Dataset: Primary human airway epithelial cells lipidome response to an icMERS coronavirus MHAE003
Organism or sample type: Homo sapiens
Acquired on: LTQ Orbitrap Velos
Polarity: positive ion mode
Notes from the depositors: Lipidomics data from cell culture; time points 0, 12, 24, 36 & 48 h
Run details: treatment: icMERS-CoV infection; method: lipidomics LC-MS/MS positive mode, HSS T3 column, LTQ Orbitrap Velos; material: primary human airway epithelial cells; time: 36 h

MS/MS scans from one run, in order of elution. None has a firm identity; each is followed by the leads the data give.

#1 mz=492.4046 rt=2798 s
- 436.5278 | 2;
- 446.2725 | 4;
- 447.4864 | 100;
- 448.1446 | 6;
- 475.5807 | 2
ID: Ion formula probably C30H54NO4+. A better scan would help confirm this. Much of the strong signal is not assigned to this ion.

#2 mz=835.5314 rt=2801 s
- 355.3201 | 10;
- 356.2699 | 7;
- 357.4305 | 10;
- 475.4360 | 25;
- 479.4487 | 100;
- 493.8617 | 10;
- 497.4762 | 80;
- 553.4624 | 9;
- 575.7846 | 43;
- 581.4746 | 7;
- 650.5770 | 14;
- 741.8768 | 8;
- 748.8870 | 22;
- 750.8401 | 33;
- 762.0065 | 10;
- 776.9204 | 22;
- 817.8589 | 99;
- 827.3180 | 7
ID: Ion formula probably C48H76NaO10+. A better scan would help confirm this.

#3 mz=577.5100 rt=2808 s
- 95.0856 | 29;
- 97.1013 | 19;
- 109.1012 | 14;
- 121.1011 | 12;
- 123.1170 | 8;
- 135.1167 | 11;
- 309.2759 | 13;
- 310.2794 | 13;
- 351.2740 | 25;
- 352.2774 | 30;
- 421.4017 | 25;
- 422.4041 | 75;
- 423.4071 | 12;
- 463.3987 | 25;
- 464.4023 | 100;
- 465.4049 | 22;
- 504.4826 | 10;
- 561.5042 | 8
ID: Low-mass fragments fit 135.1167 C10H15+, 123.1170 C9H15+, 121.1011 C9H13+, 109.1012 C8H13+, 97.1013 C7H13+, 95.0856 C7H11+. No confident formula. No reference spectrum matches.

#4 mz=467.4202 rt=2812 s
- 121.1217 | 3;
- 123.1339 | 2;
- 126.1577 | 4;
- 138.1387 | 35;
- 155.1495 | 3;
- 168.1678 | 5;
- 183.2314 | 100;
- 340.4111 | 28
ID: Ion formula C28H55N2O3+; adduct and structure open. A better scan would help confirm this. Much of the strong signal is not assigned to this ion.

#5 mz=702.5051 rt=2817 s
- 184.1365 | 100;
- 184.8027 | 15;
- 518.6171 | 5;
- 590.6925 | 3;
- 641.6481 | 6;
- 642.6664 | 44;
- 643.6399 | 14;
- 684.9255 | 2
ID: Ion formula probably C38H73NO8P+. A better scan would help confirm this.

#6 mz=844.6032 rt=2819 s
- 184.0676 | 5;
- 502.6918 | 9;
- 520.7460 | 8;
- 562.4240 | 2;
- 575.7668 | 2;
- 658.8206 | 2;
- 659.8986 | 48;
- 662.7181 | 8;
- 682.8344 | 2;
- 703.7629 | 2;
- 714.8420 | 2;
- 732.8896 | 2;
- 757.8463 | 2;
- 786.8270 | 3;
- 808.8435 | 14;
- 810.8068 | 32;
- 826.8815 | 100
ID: Ion formula probably C46H87NO10P+. A better scan would help confirm this. Much of the strong signal is not assigned to this ion.

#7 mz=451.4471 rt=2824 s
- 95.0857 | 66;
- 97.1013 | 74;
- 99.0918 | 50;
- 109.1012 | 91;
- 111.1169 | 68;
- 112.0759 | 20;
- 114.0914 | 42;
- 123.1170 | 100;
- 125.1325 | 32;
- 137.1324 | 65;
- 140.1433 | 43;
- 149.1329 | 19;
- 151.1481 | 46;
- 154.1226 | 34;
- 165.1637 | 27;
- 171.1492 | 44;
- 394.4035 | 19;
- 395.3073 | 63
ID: Low-mass fragments fit 165.1637 C12H21+, 151.1481 C11H19+, 149.1329 C11H17+, 140.1433 C9H18N+, 137.1324 C10H17+, 125.1325 C9H17+, 123.1170 C9H15+, 111.1169 C8H15+, 109.1012 C8H13+, 99.0918 C5H11N2+, 97.1013 C7H13+, 95.0857 C7H11+. No confident formula. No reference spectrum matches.

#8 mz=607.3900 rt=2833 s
- 439.2036 | 5 [C26H32O4P+];
- 495.2654 | 100 [C30H40O4P+];
- 551.3286 | 64 [C34H48O4P+ loss of C4H8];
- 607.3910 | 13 [C38H56O4P+ (precursor)]
ID: Ion formula probably C38H56O4P+.
Ranked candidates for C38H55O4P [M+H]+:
  14% CC(C)(C)c1ccc(OP(=O)(Oc2ccc(C(C)(C)C)cc2C(C)(C)C)Oc2ccc(C(C)(C)C)cc2C(C)(C)C)cc1 (in silico)
  86% not listed

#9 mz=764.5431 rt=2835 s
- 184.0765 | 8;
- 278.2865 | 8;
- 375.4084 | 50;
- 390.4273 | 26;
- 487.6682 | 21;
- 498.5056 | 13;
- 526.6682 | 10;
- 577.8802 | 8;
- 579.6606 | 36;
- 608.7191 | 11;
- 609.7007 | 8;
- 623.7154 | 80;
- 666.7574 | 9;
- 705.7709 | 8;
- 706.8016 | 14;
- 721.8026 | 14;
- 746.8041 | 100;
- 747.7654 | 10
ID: Ion formula probably C40H79NO10P+. Much of the strong signal is not assigned to this ion.

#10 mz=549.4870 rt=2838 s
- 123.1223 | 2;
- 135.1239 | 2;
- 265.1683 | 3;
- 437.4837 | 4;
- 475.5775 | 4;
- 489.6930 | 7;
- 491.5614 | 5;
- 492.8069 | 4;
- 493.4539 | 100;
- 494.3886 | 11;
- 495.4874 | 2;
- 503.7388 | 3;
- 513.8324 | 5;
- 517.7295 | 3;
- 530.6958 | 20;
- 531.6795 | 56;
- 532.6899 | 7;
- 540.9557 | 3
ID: Ion formula C35H65O4+; adduct and structure open. A better scan would help confirm this.

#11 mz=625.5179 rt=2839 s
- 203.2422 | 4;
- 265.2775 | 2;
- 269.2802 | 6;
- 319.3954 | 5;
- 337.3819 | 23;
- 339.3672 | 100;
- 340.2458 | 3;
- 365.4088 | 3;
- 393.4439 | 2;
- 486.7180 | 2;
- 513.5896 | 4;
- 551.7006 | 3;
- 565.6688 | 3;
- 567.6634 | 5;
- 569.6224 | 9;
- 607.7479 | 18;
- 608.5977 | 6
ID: Ion formula C41H69O4+; adduct and structure open. A better scan would help confirm this. Much of the strong signal is not assigned to this ion.

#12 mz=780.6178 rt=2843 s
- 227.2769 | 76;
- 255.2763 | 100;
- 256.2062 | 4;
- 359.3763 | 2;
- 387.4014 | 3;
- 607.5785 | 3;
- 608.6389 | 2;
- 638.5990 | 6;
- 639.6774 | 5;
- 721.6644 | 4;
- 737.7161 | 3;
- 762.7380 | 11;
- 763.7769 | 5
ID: Ion formula probably C42H86NO11+. A better scan would help confirm this. Much of the strong signal is not assigned to this ion.

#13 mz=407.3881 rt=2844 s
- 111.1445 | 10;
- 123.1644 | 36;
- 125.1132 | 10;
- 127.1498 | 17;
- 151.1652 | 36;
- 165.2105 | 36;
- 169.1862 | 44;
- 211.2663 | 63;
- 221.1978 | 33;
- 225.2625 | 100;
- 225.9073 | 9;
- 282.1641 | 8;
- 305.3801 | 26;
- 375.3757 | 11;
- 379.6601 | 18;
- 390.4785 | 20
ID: Ion formula C27H51O2+; adduct and structure open. A better scan would help confirm this. Much of the strong signal is not assigned to this ion.

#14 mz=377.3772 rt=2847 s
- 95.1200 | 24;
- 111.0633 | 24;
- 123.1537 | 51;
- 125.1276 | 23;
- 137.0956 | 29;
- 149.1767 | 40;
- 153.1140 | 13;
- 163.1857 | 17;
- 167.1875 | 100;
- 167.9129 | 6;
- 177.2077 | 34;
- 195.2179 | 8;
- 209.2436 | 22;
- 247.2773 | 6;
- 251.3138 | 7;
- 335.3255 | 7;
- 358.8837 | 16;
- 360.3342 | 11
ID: Ion formula probably C26H49O+. A better scan would help confirm this. Much of the strong signal is not assigned to this ion.

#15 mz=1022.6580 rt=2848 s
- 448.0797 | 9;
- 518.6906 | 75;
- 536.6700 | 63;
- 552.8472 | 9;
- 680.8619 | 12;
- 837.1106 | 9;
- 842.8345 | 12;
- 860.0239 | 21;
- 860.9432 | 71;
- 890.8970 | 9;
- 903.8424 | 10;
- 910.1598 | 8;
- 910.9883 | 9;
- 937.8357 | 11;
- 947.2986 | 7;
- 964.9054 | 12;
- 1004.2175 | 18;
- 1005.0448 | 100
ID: Ion formula probably C52H96NO18+. A better scan would help confirm this.

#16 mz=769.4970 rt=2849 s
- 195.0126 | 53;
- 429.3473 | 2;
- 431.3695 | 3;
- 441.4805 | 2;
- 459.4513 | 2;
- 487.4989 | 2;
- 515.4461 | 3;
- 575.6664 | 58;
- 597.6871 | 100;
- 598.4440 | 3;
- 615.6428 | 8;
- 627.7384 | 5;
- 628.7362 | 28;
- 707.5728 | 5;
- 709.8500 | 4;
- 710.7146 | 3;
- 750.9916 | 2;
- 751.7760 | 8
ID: Ion formula probably C40H75NaO10P+. This ion alone may not settle the call. Much of the strong signal is not assigned to this ion.

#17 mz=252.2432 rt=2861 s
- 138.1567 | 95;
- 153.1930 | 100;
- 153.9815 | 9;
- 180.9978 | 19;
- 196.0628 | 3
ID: Ion formula C15H30N3+; adduct and structure open. A better scan would help confirm this. Much of the strong signal is not assigned to this ion.

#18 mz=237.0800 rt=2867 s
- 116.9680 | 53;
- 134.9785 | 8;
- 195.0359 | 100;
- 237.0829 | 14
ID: Likely calcium adduct ion: CaC8H21O3S+.

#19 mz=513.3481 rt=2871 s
- 401.2239 | 14 [C24H34O3P+];
- 457.2865 | 100 [C28H42O3P+ loss of C4H8];
- 513.3488 | 25 [C32H50O3P+ (precursor)]
ID: Ion formula probably C32H50O3P+.
Ranked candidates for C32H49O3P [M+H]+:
  12% CC(C)COp1oc2c(C(C)(C)C)cc(C(C)(C)C)cc2c2cc(C(C)(C)C)cc(C(C)(C)C)c2o1
  8% CCCCOp1oc2c(C(C)(C)C)cc(C(C)(C)C)cc2c2cc(C(C)(C)C)cc(C(C)(C)C)c2o1 (in silico)
  4% CC(C)COp1oc2c(CC(C)C)cc(CC(C)C)cc2c2cc(CC(C)C)cc(CC(C)C)c2o1
  76% not listed

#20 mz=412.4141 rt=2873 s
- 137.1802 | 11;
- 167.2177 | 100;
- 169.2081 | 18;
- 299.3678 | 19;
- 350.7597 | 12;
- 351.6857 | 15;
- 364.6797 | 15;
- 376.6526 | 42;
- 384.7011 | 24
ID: Ion formula probably C26H54NO2+. Much of the strong signal is not assigned to this ion.

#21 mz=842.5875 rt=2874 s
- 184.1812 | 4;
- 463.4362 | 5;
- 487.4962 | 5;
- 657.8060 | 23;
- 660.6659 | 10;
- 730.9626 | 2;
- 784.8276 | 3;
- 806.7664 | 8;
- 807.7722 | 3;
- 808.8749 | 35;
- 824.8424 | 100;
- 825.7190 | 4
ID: Ion formula probably C46H85NO10P+. A better scan would help confirm this. Much of the strong signal is not assigned to this ion.

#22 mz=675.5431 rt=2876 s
- 184.1342 | 100 [C10H18NO2+];
- 184.7738 | 14;
- 562.6818 | 5;
- 563.6038 | 2;
- 601.7004 | 2;
- 619.5423 | 12 [C36H76O5P+ loss of CN2O];
- 657.6854 | 49;
- 658.7181 | 3
ID: Ion formula probably C37H76N2O6P+.

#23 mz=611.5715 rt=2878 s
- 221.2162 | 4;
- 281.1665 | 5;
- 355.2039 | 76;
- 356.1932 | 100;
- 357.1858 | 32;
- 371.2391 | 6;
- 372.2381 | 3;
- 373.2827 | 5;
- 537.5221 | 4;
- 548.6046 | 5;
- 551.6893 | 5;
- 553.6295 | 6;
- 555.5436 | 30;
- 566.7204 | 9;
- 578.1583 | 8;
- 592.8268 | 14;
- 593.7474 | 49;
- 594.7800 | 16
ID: Likely siloxane background ion. A better scan would help confirm this.

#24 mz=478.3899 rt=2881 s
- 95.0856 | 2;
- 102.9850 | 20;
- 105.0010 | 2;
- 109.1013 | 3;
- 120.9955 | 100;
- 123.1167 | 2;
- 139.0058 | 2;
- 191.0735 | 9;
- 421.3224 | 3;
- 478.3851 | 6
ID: Tentative formulas, best first: C26H56NO4S+ (91% of fragment height). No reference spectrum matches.

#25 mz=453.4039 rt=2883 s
- 94.0652 | 12 [C6H8N+];
- 96.0808 | 13 [C6H10N+];
- 111.0917 | 10 [C6H11N2+];
- 112.0757 | 6 [C6H10NO+];
- 113.0710 | 9 [C5H9N2O+];
- 114.0913 | 10 [C6H12NO+];
- 123.1044 | 5;
- 136.1118 | 8 [C9H14N+];
- 137.1073 | 24 [C8H13N2+];
- 138.0911 | 6 [C8H12NO+];
- 151.1229 | 19 [C9H15N2+];
- 152.1307 | 6;
- 153.1384 | 10 [C9H17N2+];
- 154.1225 | 34 [C9H16NO+];
- 155.1178 | 23 [C8H15N2O+];
- 169.1334 | 100 [C9H17N2O+];
- 340.3212 | 6 [C21H42NO2+];
- 453.4088 | 5 [C27H53N2O3+ (precursor)]
ID: Likely formula C27H52N2O3 ([M+H]+, ion C27H53N2O3+). Class: Fatty Acyls.
